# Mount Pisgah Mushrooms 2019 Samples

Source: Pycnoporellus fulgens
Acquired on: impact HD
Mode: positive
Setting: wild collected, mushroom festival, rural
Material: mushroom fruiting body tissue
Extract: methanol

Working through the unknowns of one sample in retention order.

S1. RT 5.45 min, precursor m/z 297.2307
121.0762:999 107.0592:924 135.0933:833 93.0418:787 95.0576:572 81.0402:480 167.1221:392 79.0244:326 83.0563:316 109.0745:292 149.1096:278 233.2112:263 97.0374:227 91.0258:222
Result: Small ions: 121.0762 C7H9N2+. No confident formula. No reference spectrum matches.

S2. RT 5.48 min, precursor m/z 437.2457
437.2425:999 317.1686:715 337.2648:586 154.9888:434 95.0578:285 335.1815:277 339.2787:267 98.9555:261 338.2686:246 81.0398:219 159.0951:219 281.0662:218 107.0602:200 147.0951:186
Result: Small ions: 107.0602 C6H7N2+. No confident formula. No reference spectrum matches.

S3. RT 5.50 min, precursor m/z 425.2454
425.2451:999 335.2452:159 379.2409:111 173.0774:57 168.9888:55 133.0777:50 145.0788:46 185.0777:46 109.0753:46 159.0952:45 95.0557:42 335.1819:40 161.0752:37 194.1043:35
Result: Best ion formula, uncertain: C25H33N2O4+. This scan alone may not settle the call.

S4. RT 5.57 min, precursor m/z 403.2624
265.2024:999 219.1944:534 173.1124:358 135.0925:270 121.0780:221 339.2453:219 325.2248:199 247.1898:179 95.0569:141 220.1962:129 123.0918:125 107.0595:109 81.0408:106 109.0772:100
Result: Precursor loses CH2O2 + H2O to 339.2453. Small ions: 123.0918 C7H11N2+. No confident formula. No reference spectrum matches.

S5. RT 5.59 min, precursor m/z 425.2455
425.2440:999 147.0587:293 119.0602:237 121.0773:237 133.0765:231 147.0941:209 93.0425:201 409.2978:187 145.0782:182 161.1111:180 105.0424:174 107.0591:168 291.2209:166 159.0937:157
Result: Best ion formula, uncertain: C25H33N2O4+. This scan alone may not settle the call.

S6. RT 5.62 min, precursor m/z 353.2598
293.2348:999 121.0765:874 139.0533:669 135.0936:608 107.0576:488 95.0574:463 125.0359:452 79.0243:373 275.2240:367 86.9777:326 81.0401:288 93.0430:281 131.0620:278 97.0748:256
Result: Small ions: 121.0765 C7H9N2+. No confident formula. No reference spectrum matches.

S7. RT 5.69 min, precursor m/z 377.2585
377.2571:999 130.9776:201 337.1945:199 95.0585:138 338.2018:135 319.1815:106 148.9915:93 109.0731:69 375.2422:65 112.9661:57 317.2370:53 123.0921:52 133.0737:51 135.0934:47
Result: Precursor loses C2H4O2 to 317.2370. Small ions: 123.0921 C7H11N2+. No confident formula. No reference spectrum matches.

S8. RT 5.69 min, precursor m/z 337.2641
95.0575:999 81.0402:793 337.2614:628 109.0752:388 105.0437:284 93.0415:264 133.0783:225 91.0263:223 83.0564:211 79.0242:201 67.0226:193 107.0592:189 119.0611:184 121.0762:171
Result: Small ions: 121.0762 C7H9N2+, 109.0752 C6H9N2+. No confident formula. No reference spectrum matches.

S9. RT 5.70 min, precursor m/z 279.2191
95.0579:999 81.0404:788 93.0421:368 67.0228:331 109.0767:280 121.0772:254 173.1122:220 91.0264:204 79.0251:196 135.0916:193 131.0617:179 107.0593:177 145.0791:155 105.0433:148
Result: Small ions: 135.0916 C8H11N2+, 109.0767 C6H9N2+. No confident formula. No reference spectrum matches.

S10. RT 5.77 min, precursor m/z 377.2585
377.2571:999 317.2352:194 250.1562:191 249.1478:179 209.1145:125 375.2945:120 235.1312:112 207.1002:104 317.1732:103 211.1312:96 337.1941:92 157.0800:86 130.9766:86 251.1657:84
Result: Precursor loses C2H4O2 to 317.2352. No confident formula. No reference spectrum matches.

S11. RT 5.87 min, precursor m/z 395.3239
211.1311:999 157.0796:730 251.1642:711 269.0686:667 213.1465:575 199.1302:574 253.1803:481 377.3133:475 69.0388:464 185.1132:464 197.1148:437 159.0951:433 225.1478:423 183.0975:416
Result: Precursor loses H2O to 377.3133. No confident formula. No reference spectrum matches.

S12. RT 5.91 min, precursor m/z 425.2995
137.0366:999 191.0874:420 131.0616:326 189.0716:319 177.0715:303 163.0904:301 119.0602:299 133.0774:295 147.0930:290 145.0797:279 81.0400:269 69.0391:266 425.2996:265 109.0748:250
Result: Small ions: 119.0602 C7H7N2+. No confident formula. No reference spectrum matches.

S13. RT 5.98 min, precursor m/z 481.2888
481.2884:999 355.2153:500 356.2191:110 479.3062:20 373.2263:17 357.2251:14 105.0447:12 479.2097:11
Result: Candidate ion formulas, none certain: C23H42N2NaO7+ (score 0.10, explains 75%). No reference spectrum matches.

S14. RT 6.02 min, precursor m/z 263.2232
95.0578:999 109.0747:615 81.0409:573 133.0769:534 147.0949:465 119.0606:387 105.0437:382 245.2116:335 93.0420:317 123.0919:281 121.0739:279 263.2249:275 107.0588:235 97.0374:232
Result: Best ion formula, uncertain: C14H31O4+. May be an in-source fragment. Some main peaks are unassigned, so the spectrum may be mixed.

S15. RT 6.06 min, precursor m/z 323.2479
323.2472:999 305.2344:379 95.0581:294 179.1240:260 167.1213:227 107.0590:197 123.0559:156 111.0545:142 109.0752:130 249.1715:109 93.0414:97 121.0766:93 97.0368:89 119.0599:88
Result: Small ions: 119.0599 C7H7N2+, 111.0545 C5H7N2O+, 109.0752 C6H9N2+. No confident formula. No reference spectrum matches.
